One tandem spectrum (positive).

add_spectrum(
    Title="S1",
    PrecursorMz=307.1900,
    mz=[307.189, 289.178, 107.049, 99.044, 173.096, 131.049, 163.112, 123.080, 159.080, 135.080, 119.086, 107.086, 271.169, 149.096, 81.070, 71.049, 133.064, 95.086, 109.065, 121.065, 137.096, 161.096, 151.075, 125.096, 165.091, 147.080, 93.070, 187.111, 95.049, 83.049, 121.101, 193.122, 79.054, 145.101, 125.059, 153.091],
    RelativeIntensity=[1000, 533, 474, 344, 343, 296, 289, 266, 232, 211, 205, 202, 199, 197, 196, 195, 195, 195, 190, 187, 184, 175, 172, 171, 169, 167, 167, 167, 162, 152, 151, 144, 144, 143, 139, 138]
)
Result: Composition C18H27O4+; not identified further. This scan alone may not settle the call. Confidence 0.95. Retention 3.9 min.
Assigned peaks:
71.049 C4H7O+
79.054 C6H7+
81.070 C6H9+
83.049 C5H7O+
93.070 C7H9+
95.049 C6H7O+
95.086 C7H11+
99.044 C5H7O2+
107.049 C7H7O+
107.086 C8H11+
109.065 C7H9O+
119.086 C9H11+
121.065 C8H9O+
121.101 C9H13+
123.080 C8H11O+
125.059 C7H9O2+
125.096 C8H13O+
131.049 C9H7O+
133.064 C9H9O+
135.080 C9H11O+
137.096 C9H13O+
145.101 C11H13+
147.080 C10H11O+
149.096 C10H13O+
151.075 C9H11O2+
153.091 C9H13O2+
159.080 C11H11O+
161.096 C11H13O+
163.112 C11H15O+
165.091 C10H13O2+
173.096 C12H13O+
187.111 C13H15O+
193.122 C12H17O2+
271.169 C18H23O2+ loss of 2 H2O
307.189 precursor

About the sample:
Source given for the study: environmental samples
Instrument: Q Exactive
Study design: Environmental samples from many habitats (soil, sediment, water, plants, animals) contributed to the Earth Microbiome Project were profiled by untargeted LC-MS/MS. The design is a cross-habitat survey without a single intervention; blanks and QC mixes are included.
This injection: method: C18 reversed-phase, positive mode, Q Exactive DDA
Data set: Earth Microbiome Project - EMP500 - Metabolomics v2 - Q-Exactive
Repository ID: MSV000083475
